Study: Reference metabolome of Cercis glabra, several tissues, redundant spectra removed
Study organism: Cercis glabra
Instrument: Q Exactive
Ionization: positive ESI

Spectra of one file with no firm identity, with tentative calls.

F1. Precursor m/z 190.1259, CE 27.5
(50.9907,1)
(57.0707,34) C4H9+ (C5H11NOS lost)
(59.9909,6) CH2NS+ (C8H18O lost)
(78.0013,52) CH4NOS+ (C8H16 lost)
(86.0968,9) C5H12N+ (C4H8OS lost)
(92.0167,2)
(134.0632,46) C5H12NOS+ (C4H8 lost)
(148.0791,2) C6H14NOS+ (C3H6 lost)
(190.1256,100) C9H20NOS+ precursor
Which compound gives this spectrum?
Likely formula C9H19NOS ([M+H]+, ion C9H20NOS+).

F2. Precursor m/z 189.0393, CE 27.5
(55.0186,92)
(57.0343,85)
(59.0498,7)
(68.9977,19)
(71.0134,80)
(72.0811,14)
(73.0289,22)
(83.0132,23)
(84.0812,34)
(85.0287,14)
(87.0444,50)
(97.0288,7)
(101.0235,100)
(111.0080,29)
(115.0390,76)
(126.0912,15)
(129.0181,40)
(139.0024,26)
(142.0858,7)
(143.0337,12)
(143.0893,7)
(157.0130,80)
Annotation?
Mass differences fit CH4O to 157.0130, CH2O2 to 143.0337, C2H4O2 to 129.0181, C2H2O3 to 115.0390. Fragments with one fitting formula: 115.0390 C5H7O3+, 111.0080 C5H3O3+, 101.0235 C4H5O3+, 97.0288 C5H5O2+, 87.0444 C4H7O2+, 85.0287 C4H5O2+, 83.0132 C4H3O2+, 73.0289 C3H5O2+, 71.0134 C3H3O2+, 59.0498 C3H7O+, 57.0343 C3H5O+, 55.0186 C3H3O+. No confident formula. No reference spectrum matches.

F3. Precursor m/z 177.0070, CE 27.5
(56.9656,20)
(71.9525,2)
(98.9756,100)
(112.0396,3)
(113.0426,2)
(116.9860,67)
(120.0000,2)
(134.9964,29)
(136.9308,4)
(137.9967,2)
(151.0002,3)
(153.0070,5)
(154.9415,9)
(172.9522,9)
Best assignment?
Reads as calcium adduct ion (CaC4H9O5+).

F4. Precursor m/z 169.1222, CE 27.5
(55.0550,26) C4H7+ (C6H10O2 lost)
(67.0549,39) C5H7+ (C5H10O2 lost)
(69.0705,49) C5H9+ (C5H8O2 lost)
(71.0498,38) C4H7O+ (C6H10O lost)
(79.0548,19) C6H7+ (C4H10O2 lost)
(81.0339,17) C5H5O+ (C5H12O lost)
(81.0704,100) C6H9+ (C4H8O2 lost)
(93.0703,17) C7H9+ (C3H8O2 lost)
(95.0494,22) C6H7O+ (C4H10O lost)
(95.0859,29) C7H11+ (C3H6O2 lost)
(105.0702,22) C8H9+ (C2H8O2 lost)
(107.0857,24) C8H11+ (C2H6O2 lost)
(109.0287,39)
(109.0649,21) C7H9O+ (C3H8O lost)
(109.1012,32) C8H13+ (C2H4O2 lost)
(111.0079,27)
(111.0805,15) C7H11O+ (C3H6O lost)
(123.0441,17)
(123.1165,42) C9H15+ (CH2O2 lost)
(126.0311,42)
(141.0544,100)
(151.0390,95)
Which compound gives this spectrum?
Ion formula C10H17O2+; adduct and structure open.

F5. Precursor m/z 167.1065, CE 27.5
(55.0550,14) C4H7+ (C6H8O2 lost)
(56.9655,16)
(69.0705,34) C5H9+ (C5H6O2 lost)
(79.0547,36) C6H7+ (C4H8O2 lost)
(81.0704,27) C6H9+ (C4H6O2 lost)
(84.9601,21)
(91.0545,60) C7H7+ (C3H8O2 lost)
(93.0702,57) C7H9+ (C3H6O2 lost)
(95.0859,15) C7H11+ (C3H4O2 lost)
(105.0702,31) C8H9+ (C2H6O2 lost)
(107.0493,13) C7H7O+ (C3H8O lost)
(109.0650,94) C7H9O+ (C3H6O lost)
(121.0163,80)
(121.0648,100) C8H9O+ (C2H6O lost)
(121.1011,98) C9H13+ (CH2O2 lost)
(137.0592,40) C8H9O2+ (C2H6 lost)
(139.0267,40)
(144.0320,39)
(149.0960,58) C10H13O+ (H2O lost)
(162.0432,13)
(163.0387,17)
(167.1065,20) C10H15O2+ precursor
Annotation?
Likely formula C10H14O2 ([M+H]+, ion C10H15O2+).
Candidates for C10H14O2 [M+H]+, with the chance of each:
- Camphorquinone, CC12CCC(C(=O)C1=O)C2(C)C: 0.17
- Perillic acid, C=C(C)C1CC=C(C(=O)O)CC1: 0.10
- Nepetalactone, CC1=COC(=O)C2C(C)CCC12: 0.04
- something else: 0.69

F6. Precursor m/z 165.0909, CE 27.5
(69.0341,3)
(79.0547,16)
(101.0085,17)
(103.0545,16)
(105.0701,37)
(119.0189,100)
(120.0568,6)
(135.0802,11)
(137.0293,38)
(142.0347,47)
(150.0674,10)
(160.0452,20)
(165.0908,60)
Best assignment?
Likely formula C10H12O2 ([M+H]+, ion C10H13O2+). Much of the strong signal is not assigned to this ion.

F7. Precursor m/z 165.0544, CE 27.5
(53.0393,2) C4H5+ (C5H4O3 lost)
(65.0392,3) C5H5+ (C4H4O3 lost)
(69.0341,5) C4H5O+ (C5H4O2 lost)
(79.0546,5) C6H7+ (C3H2O3 lost)
(81.0702,4) C6H9+ (C3O3 lost)
(91.0546,17) C7H7+ (C2H2O3 lost)
(92.0260,4) C6H4O+•
(95.0495,9) C6H7O+ (C3H2O2 lost)
(101.0084,6)
(107.0128,3)
(107.0860,4)
(109.0651,6) C7H9O+ (C2O2 lost)
(119.0190,36)
(119.0491,25) C8H7O+ (CH2O2 lost)
(122.0362,27) C7H6O2+•
(125.0595,5)
(135.0441,7) C8H7O2+ (CH2O lost)
(137.0292,14)
(142.0347,18)
(147.0438,37) C9H7O2+ (H2O lost)
(160.0455,9)
(165.0544,100) C9H9O3+ precursor
Annotation?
Best ion formula, uncertain: C9H9O3+. The call may need more than this one scan.

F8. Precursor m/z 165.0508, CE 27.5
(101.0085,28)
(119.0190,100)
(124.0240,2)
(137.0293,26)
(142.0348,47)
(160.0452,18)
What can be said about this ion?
Reads as magnesium adduct ion (MgC6H9N2O2+).
